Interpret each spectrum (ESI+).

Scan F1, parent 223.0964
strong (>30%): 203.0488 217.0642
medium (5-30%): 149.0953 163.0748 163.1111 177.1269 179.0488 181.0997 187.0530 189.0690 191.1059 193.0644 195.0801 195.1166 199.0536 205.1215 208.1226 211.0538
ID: Ion formula C12H15O4+; adduct and structure open. This scan alone may not settle the call. Observed at 7.8 min.

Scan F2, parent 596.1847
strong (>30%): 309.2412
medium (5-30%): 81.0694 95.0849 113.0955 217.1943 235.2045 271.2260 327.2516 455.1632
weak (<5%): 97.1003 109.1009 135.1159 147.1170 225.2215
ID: Losses from the precursor: C2H8NO4P to 455.1632. Small ions: 113.0955 C7H13O+, 95.0849 C7H11+, 81.0694 C6H9+. Observed at 7.9 min.

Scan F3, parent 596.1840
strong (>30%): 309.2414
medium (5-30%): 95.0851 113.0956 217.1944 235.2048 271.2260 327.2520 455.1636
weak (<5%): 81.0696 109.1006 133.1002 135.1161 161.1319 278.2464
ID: Losses from the precursor: C2H8NO4P to 455.1636. Small ions: 113.0956 C7H13O+, 95.0851 C7H11+. Observed at 7.9 min.

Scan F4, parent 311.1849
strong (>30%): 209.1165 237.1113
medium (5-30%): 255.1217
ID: C17H27O5+; most likely C17H26O5 as [M+H]+. No structure assigned. Observed at 8.1 min.
Fragment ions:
255.1217 C13H19O5+ (loss of C4H8)
237.1113 C13H17O4+ (loss of C4H10O)
209.1165 C12H17O3+ (loss of C5H10O2)

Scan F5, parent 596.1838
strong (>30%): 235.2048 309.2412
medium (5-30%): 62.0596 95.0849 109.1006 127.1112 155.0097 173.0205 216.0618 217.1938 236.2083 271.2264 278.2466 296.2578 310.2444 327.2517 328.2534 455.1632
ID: Small ions: 127.1112 C8H15O+, 109.1006 C8H13+, 95.0849 C7H11+, 62.0596 C2H8NO+. Observed at 8.1 min.

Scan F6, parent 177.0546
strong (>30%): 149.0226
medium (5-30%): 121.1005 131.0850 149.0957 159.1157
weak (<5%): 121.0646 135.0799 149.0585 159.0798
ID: Tentatively Monoethyl phthalate, CCOC(=O)c1ccccc1C(=O)O (C10H10O4, [M+H-H2O]+). Observed at 8.1 min.
Fragment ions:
149.0585 C9H9O2+ (loss of CO)
149.0226 C8H5O3+ (loss of C2H4)
121.0646 C8H9O+ (loss of C2O2)
Candidates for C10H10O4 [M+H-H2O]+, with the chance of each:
0.65 Monoethyl phthalate, CCOC(=O)c1ccccc1C(=O)O
0.35 not listed

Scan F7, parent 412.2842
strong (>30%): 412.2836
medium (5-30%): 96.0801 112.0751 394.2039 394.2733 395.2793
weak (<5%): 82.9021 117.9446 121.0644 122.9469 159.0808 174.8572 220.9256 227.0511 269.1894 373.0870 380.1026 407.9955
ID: Tentative composition C26H38NO3+. Observed at 8.2 min.
Fragment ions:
412.2836 precursor
395.2793 C26H37NO2+•
394.2733 C26H36NO2+ (loss of H2O)
269.1894 C19H25O+ (loss of C7H13NO2)
121.0644 C8H9O+
112.0751 C6H10NO+
96.0801 C6H10N+
Candidates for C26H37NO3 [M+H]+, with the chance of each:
0.14 Dysolenticin J, CC1(C)C(O)CCC2(C)C3CCC4(C)C(C5=CC(=O)NC5=O)CCC4(C)C3=CCC12
0.03 CCN(CC1C(=O)OC2CC3(C)CCCC(C)=C3CC21)CC(C)(O)c1ccccc1
0.03 CC1=CCCC2C1(C)CCC1(C)C3=C(CC21C)C(=O)C=C(NCC(C)CCO)C3=O (in silico)
0.80 not listed

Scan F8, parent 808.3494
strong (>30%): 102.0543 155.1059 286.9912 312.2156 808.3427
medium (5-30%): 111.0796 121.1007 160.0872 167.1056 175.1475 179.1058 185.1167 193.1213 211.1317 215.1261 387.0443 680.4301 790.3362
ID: Losses from the precursor: H2O to 790.3362. Small ions: 155.1059 C9H15O2+, 121.1007 C9H13+, 111.0796 C7H11O+, 102.0543 C4H8NO2+. Observed at 8.3 min.

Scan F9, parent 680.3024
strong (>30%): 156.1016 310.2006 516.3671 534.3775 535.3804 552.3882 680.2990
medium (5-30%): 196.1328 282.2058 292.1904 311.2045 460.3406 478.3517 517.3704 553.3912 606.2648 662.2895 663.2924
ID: Losses from the precursor: H2O to 662.2895. Small ions: 156.1016 C8H14NO2+. Observed at 8.5 min.

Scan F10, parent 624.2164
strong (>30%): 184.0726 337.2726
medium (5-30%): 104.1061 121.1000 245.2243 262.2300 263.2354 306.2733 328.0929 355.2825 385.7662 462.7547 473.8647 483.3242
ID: Small ions: 121.1000 C9H13+, 104.1061 C5H14NO+. Observed at 8.6 min.

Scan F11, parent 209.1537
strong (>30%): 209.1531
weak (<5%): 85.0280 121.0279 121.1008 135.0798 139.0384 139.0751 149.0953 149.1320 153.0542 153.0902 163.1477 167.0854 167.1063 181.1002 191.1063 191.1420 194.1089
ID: C13H21O2+; most likely C13H20O2 as [M+H]+. No structure assigned. Observed at 8.7 min.
Fragment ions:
209.1531 precursor
191.1420 C13H19O+ (loss of H2O)
167.1063 C10H15O2+ (loss of C3H6)
163.1477 C12H19+ (loss of CH2O2)
153.0902 C9H13O2+ (loss of C4H8)
149.1320 C11H17+ (loss of C2H4O2)
149.0953 C10H13O+ (loss of C3H8O)
139.0751 C8H11O2+ (loss of C5H10)
135.0798 C9H11O+ (loss of C4H10O)
121.1008 C9H13+ (loss of C4H8O2)
85.0280 C4H5O2+ (loss of C9H16)

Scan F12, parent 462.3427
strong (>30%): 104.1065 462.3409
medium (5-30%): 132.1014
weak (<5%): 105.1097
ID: Tentatively LDGCC 14:0, CCCCCCCCCCCCCC(=O)OCC(O)COC(OCC[N+](C)(C)C)C(=O)[O-] or a related isomer (C24H47NO7, [M+H]+). Observed at 8.7 min.
Fragment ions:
462.3409 precursor
132.1014 C6H14NO2+
104.1065 C5H14NO+
Candidates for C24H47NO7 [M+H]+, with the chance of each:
0.63 LDGCC 14:0, CCCCCCCCCCCCCC(=O)OCC(O)COC(OCC[N+](C)(C)C)C(=O)[O-]
0.37 not listed

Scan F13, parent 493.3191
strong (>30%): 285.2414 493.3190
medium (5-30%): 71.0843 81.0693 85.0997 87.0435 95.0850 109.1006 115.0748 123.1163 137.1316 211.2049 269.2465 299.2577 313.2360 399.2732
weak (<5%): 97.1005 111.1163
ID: Formula candidates: C25H49O7S+ (89% of fragment height). The first would be C25H48O7S as [M+H]+. Under C25H49O7S+: fragments: 399.2732 C22H39O6+, 313.2360 C18H33O4+, 299.2577 C18H35O3+, 285.2414 C17H33O3+, 269.2465 C17H33O2+, 211.2049 C14H27O+, 137.1316 C10H17+, 123.1163 C9H15+, 115.0748 C6H11O2+, 111.1163 C8H15+, 109.1006 C8H13+, 97.1005 C7H13+, 95.0850 C7H11+, 87.0435 C4H7O2+, 81.0693 C6H9+, 71.0843 C5H11+. Observed at 8.9 min.

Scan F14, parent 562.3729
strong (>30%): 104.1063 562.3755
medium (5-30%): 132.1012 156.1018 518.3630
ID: Formula candidates: C32H52NO7+ (45% of fragment height). The first would be C32H51NO7 as [M+H]+. Under C32H52NO7+: peaks explained: 156.1018 C8H14NO2+, 132.1012 C6H14NO2+, 104.1063 C5H14NO+. Observed at 9.0 min.

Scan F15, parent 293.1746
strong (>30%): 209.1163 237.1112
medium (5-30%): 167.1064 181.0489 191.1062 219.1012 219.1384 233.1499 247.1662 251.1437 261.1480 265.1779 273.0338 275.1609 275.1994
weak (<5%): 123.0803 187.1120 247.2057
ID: C17H25O4+; most likely C17H24O4 as [M+H]+. No structure assigned. Observed at 9.0 min.
Fragment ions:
265.1779 C16H25O3+ (loss of CO)
261.1480 C16H21O3+ (loss of CH4O)
237.1112 C13H17O4+ (loss of C4H8)
219.1012 C13H15O3+ (loss of C4H10O)
209.1163 C12H17O3+ (loss of C5H8O)
191.1062 C12H15O2+ (loss of C5H10O2)
181.0489 C9H9O4+ (loss of C8H16)
167.1064 C10H15O2+ (loss of C7H10O2)
123.0803 C8H11O+ (loss of C9H14O3)

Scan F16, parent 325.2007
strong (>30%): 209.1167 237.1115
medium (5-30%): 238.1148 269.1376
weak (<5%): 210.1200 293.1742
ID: C18H29O5+; most likely C18H28O5 as [M+H]+. No structure assigned. Observed at 9.1 min.
Fragment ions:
293.1742 C17H25O4+ (loss of CH4O)
269.1376 C14H21O5+ (loss of C4H8)
237.1115 C13H17O4+ (loss of C5H12O)
209.1167 C12H17O3+ (loss of C6H12O2)

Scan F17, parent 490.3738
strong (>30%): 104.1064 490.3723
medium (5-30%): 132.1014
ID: [M+H]+ of C26H51NO7; probably LDGCC 16:0, CCCCCCCCCCCCCCCC(=O)OCC(O)COC(OCC[N+](C)(C)C)C(=O)[O-] or a near isomer. Observed at 9.2 min.
Fragment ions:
490.3723 precursor
132.1014 C6H14NO2+
104.1064 C5H14NO+
Candidates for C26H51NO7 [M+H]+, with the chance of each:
0.84 LDGCC 16:0, CCCCCCCCCCCCCCCC(=O)OCC(O)COC(OCC[N+](C)(C)C)C(=O)[O-]
0.16 not listed

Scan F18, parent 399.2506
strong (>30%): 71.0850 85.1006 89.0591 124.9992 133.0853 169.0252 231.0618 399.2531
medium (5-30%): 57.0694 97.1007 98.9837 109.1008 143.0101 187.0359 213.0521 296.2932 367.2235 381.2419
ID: Tentatively 2-[2-(2-dodecoxyethoxy)ethoxy]ethyl dihydrogen phosphate, CCCCCCCCCCCCOCCOCCOCCOP(=O)(O)O or a related isomer (C18H39O7P, [M+H]+). Likely class: Organic phosphoric acids and derivatives. Observed at 9.5 min.
Fragment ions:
399.2531 precursor
367.2235 C17H36O6P+ (loss of CH4O)
231.0618 C6H16O7P+ (loss of C12H24)
213.0521 C6H14O6P+ (loss of C12H26O)
187.0359 C4H12O6P+
169.0252 C4H10O5P+
143.0101 C2H8O5P+
133.0853 C6H13O3+
124.9992 C2H6O4P+
109.1008 C8H13+
98.9837 H4O4P+
97.1007 C7H13+
89.0591 C4H9O2+
85.1006 C6H13+
71.0850 C5H11+
57.0694 C4H9+
Candidates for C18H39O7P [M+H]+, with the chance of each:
0.39 2-[2-(2-dodecoxyethoxy)ethoxy]ethyl dihydrogen phosphate, CCCCCCCCCCCCOCCOCCOCCOP(=O)(O)O
0.61 not listed

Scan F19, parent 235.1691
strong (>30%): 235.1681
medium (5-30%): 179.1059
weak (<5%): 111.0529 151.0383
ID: Ion formula C15H23O2+; adduct and structure open. Observed at 9.6 min.

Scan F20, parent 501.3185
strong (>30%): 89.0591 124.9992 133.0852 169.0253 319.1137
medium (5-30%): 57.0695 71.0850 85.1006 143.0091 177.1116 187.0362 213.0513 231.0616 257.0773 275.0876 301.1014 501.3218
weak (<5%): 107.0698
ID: Tentatively CCCCCCCCCCCCCOCCOCCOCCOCCOCCOP(=O)(O)O or a related isomer (C23H49O9P, [M+H]+). Likely class: Organic phosphoric acids and derivatives. Observed at 9.6 min.
Fragment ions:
501.3218 precursor
319.1137 C10H24O9P+ (loss of C13H26)
275.0876 C8H20O8P+
257.0773 C8H18O7P+
231.0616 C6H16O7P+
213.0513 C6H14O6P+
187.0362 C4H12O6P+
177.1116 C8H17O4+
169.0253 C4H10O5P+
143.0091 C2H8O5P+
133.0852 C6H13O3+
124.9992 C2H6O4P+
107.0698 C4H11O3+
89.0591 C4H9O2+
85.1006 C6H13+
71.0850 C5H11+
57.0695 C4H9+
Candidates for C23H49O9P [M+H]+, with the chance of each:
0.21 CCCCCCCCCCCCCOCCOCCOCCOCCOCCOP(=O)(O)O
0.79 not listed

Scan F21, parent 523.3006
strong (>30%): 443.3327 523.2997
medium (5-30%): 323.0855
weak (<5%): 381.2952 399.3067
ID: C23H49NaO9P+; most likely C23H49O9P as [M+Na]+. No structure assigned. Likely class: Organic phosphoric acids and derivatives. Observed at 9.6 min.
Fragment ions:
523.2997 precursor
443.3327 C23H48NaO6+ (loss of HPO3)
399.3067 C21H44NaO5+ (loss of C2H5O4P)
381.2952 C21H42NaO4+ (loss of C2H7O5P)
323.0855 C10H21NaO8P+
Candidates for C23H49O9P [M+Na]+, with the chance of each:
0.32 CCCCCCCCCCCCCOCCOCCOCCOCCOCCOP(=O)(O)O
0.05 CC(C)CCCCCCCCCCOCCOCCOCCOCCOCCOP(=O)(O)O (in silico)
0.63 not listed

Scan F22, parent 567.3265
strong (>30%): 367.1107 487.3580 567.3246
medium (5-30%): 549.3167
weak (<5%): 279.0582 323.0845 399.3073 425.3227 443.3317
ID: Tentative composition C25H53NaO10P+. Observed at 9.7 min.
Fragment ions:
567.3246 precursor
487.3580 C25H52NaO7+ (loss of HPO3)
443.3317 C23H48NaO6+ (loss of C2H5O4P)
425.3227 C23H46NaO5+ (loss of C2H7O5P)
367.1107 C12H25NaO9P+
323.0845 C10H21NaO8P+
279.0582 C8H17NaO7P+
Candidates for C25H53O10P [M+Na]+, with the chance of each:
0.33 CCCCCCCCCCCCCOCCOCCOCCOCCOCCOCCOP(=O)(O)O
0.05 CC(C)CCCCCCCCCCOCCOCCOCCOCCOCCOCCOP(=O)(O)O
0.62 not listed

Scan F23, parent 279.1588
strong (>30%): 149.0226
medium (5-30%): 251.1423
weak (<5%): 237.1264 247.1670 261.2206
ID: C16H23O4+; most likely C16H22O4 as [M+H]+. No structure assigned. Likely class: Benzene and substituted derivatives. Observed at 9.7 min.
Fragment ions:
149.0226 C8H5O3+ (loss of C8H18O)
Candidates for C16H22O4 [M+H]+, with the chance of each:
0.30 Dibutyl phthalate, CCCCOC(=O)c1ccccc1C(=O)OCCCC
0.17 Diisobutyl phthalate, CC(C)COC(=O)c1ccccc1C(=O)OCC(C)C
0.53 not listed

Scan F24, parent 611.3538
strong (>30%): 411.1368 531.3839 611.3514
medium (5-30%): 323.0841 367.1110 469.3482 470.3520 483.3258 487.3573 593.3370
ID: Tentative composition C27H57NaO11P+. Observed at 10.0 min.
Fragment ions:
611.3514 precursor
531.3839 C27H56NaO8+ (loss of HPO3)
487.3573 C25H52NaO7+ (loss of C2H5O4P)
469.3482 C25H50NaO6+ (loss of C2H7O5P)
411.1368 C14H29NaO10P+
367.1110 C12H25NaO9P+
Candidates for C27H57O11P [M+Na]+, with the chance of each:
0.14 CCCCCCCCCCCCCOCCOCCOCCOCCOCCOCCOCCOP(=O)(O)O (in silico)
0.86 not listed

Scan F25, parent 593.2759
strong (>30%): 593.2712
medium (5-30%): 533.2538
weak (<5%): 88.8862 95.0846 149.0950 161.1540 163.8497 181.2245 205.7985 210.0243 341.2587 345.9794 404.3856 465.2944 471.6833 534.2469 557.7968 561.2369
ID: Losses from the precursor: C2H4O2 to 533.2538. Small ions: 149.0950 C10H13O+, 95.0846 C7H11+. Observed at 10.7 min.

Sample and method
Source given for the study: environmental samples
MS platform: LTQ Orbitrap Elite
Study design: Coastal water and aerosol samples were collected near a sewage-polluted river mouth and at a reference site to test whether coastal water pollution transfers to air in sea spray aerosol. Non-targeted LC-MS/MS was used to find chemical links between polluted water and aerosol.
Material: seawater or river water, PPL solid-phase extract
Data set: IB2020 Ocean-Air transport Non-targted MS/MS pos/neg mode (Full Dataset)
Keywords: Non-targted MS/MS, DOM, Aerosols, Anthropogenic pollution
